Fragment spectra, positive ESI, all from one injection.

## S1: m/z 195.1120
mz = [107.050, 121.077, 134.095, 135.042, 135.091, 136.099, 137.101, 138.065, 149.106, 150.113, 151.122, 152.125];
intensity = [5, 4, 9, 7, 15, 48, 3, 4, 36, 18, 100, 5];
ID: Ion formula C10H15N2O2+; adduct and structure open. A better scan would help confirm this. RT 3.2 min.

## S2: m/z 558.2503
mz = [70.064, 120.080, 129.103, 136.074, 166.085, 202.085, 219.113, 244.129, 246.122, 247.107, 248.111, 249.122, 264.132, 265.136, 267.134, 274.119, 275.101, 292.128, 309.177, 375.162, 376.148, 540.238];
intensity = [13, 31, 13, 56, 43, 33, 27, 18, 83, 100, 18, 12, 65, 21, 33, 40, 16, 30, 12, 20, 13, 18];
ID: Losses from the precursor: H2O to 540.238. Tentative formulas, best first: C21H40N3O14+ 0.10. RT 3.2 min.

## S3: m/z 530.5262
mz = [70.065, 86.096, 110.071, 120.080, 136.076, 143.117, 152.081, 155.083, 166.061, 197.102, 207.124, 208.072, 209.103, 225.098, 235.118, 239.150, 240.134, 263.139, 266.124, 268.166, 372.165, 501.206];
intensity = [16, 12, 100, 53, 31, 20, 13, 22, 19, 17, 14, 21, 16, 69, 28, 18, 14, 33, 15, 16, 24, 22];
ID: By mass alone: 86.096 C5H12N+, 70.065 C4H8N+. Possible markers: 70.065 (proline immonium). RT 3.8 min.

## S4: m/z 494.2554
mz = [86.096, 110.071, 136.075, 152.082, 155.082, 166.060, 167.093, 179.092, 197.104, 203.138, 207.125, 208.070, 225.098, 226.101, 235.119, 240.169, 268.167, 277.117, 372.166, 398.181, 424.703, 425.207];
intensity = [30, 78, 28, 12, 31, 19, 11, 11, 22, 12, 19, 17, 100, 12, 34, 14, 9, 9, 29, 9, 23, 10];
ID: By mass alone: 110.071 C5H8N3+, 86.096 C5H12N+. Possible markers: 110.071 (histidine immonium), 86.096 (leucine or isoleucine immonium). RT 4.0 min.

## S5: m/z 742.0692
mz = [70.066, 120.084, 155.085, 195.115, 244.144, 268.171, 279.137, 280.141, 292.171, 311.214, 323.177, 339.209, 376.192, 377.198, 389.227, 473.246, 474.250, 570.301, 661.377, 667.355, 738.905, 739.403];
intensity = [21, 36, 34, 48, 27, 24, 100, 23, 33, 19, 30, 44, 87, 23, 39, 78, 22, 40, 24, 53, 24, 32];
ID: By mass alone: 70.066 C4H8N+. Possible markers: 70.066 (proline immonium). RT 4.4 min.

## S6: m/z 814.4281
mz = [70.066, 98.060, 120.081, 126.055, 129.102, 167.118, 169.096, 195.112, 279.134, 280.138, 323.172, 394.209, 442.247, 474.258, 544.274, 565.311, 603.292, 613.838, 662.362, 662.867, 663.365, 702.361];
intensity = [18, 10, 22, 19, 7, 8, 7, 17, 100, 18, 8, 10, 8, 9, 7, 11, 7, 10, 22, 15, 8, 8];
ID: By mass alone: 120.081 C8H10N+, 70.066 C4H8N+. Possible markers: 120.081 (phenylalanine immonium), 70.066 (proline immonium). RT 4.2 min.

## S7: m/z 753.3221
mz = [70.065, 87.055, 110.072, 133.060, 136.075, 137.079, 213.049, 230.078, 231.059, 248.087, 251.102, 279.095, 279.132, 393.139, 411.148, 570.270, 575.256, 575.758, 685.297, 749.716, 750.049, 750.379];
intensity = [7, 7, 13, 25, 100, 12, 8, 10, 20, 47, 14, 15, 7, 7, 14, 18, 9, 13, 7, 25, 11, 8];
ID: By mass alone: 87.055 C3H7N2O+, 70.065 C4H8N+. RT 3.8 min.

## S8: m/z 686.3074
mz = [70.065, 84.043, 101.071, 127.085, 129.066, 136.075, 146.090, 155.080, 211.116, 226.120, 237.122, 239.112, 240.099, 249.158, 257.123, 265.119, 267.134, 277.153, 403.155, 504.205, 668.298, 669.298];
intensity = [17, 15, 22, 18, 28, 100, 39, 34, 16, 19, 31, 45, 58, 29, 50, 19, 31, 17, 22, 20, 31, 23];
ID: Losses from the precursor: H2O to 668.298. By mass alone: 101.071 C4H9N2O+, 70.065 C4H8N+. Possible markers: 70.065 (proline immonium). RT 3.3 min.

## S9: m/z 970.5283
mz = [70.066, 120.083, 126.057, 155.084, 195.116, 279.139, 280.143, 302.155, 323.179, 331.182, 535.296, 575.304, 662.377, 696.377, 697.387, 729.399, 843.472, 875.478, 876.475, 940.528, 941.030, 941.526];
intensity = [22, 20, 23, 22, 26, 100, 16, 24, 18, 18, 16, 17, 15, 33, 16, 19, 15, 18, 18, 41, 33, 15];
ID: By mass alone: 70.066 C4H8N+. Possible markers: 70.066 (proline immonium). RT 4.4 min.

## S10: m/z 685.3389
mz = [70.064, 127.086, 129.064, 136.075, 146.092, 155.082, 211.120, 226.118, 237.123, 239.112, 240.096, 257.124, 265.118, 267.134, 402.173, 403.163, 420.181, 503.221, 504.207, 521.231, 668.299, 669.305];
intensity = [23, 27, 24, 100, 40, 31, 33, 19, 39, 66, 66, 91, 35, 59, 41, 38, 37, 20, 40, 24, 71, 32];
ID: By mass alone: 146.092 C5H12N3O2+, 70.064 C4H8N+. Possible markers: 70.064 (proline immonium). RT 3.2 min.

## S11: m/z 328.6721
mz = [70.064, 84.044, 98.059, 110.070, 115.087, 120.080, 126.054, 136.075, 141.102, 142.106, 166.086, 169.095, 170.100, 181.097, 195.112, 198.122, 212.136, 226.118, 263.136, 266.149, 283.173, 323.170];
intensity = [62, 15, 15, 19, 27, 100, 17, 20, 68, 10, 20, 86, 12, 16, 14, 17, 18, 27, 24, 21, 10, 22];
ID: By mass alone: 115.087 C5H11N2O+, 84.044 C4H6NO+, 70.064 C4H8N+. Possible markers: 70.064 (proline immonium). RT 3.3 min.

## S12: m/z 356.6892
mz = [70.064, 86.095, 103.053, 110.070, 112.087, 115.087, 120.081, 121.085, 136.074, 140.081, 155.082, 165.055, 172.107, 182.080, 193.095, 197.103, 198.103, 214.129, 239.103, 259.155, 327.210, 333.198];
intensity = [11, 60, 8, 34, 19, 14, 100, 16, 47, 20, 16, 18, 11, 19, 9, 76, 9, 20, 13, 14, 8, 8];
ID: By mass alone: 120.081 C8H10N+, 115.087 C5H11N2O+, 70.064 C4H8N+. Possible markers: 120.081 (phenylalanine immonium). RT 3.1 min.

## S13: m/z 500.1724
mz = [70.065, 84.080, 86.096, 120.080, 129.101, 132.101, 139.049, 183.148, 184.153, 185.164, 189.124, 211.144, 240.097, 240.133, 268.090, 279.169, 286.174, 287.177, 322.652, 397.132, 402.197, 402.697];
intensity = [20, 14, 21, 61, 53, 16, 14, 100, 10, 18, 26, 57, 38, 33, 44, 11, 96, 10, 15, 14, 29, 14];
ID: Losses from the precursor: H3PO4 to 402.197. By mass alone: 86.096 C5H12N+, 70.065 C4H8N+. Possible markers: 86.096 (leucine or isoleucine immonium), 70.065 (proline immonium). RT 3.4 min.

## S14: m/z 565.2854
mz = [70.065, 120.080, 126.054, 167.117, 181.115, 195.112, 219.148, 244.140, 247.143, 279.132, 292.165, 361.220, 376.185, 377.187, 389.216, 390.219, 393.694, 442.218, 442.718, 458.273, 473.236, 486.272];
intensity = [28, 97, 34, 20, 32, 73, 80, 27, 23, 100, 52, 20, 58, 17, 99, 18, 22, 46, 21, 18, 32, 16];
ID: By mass alone: 70.065 C4H8N+. Possible markers: 70.065 (proline immonium). RT 3.7 min.

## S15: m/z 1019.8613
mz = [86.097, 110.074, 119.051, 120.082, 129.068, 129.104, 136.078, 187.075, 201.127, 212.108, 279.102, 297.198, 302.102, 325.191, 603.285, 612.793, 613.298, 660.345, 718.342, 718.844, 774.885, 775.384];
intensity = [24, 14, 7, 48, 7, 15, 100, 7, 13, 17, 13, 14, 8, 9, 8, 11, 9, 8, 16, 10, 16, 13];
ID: By mass alone: 120.082 C8H10N+, 86.097 C5H12N+. Possible markers: 120.082 (phenylalanine immonium), 86.097 (leucine or isoleucine immonium). RT 4.6 min.

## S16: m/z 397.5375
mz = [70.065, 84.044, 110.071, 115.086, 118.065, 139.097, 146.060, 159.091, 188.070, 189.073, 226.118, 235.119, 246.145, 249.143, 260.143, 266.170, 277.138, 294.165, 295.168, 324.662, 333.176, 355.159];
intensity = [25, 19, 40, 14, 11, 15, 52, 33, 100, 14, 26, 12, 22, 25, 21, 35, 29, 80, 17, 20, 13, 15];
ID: By mass alone: 70.065 C4H8N+. Possible markers: 70.065 (proline immonium). RT 3.3 min.

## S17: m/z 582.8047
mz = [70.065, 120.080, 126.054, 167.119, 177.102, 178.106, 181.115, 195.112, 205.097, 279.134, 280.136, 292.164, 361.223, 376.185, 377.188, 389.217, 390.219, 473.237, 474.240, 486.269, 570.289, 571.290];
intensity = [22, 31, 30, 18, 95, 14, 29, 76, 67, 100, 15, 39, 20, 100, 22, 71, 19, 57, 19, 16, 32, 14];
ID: By mass alone: 70.065 C4H8N+. Possible markers: 70.065 (proline immonium). RT 3.8 min.

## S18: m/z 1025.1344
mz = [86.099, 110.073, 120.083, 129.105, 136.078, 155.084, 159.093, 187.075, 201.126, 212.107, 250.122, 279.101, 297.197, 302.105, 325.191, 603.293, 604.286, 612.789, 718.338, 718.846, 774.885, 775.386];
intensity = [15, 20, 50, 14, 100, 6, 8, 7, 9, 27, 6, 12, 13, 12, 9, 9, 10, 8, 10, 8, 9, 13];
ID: Unknown. RT 4.6 min.

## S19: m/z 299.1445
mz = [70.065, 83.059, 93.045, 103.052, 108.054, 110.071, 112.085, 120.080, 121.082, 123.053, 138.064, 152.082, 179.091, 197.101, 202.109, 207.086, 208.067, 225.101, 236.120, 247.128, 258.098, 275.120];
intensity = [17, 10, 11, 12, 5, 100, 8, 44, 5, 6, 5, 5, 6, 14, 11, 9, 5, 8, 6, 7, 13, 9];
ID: By mass alone: 152.082 C7H10N3O+, 70.065 C4H8N+. Possible markers: 70.065 (proline immonium). RT 3.5 min.

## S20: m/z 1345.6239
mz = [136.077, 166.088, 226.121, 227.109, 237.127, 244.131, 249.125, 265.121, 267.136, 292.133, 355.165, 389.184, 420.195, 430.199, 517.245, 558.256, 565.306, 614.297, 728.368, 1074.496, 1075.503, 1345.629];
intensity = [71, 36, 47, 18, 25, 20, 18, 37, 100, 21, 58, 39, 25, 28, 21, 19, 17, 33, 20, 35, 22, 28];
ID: By mass alone: 136.077 C8H10NO+. Possible markers: 136.077 (tyrosine immonium). RT 4.3 min.

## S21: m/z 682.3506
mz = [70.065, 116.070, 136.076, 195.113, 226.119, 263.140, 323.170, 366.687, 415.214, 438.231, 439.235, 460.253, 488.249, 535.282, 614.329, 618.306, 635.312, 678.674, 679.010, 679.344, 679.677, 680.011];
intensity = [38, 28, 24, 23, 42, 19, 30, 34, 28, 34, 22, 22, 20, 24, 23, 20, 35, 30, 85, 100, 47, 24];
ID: By mass alone: 116.070 C5H10NO2+, 70.065 C4H8N+. Possible markers: 70.065 (proline immonium). RT 3.9 min.

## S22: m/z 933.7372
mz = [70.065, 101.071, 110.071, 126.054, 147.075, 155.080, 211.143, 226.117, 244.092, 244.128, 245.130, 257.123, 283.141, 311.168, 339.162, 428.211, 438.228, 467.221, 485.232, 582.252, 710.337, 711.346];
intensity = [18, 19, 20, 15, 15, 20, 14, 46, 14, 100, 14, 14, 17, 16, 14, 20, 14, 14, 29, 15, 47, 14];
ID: By mass alone: 110.071 C5H8N3+, 101.071 C4H9N2O+, 70.065 C4H8N+. Possible markers: 110.071 (histidine immonium), 70.065 (proline immonium). RT 3.6 min.

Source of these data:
Source: Homo sapiens
Mass spectrometer: maXis
Study design: Saliva from ten healthy volunteers was collected at nine time points over a day, with some time points taken before and after tooth brushing. The study profiles saliva metabolite variation over time and with brushing.
This injection: extract: methanol; method: Vials; material: saliva; time: time point 8
Title: SEED - Saliva Metabolomics
Repository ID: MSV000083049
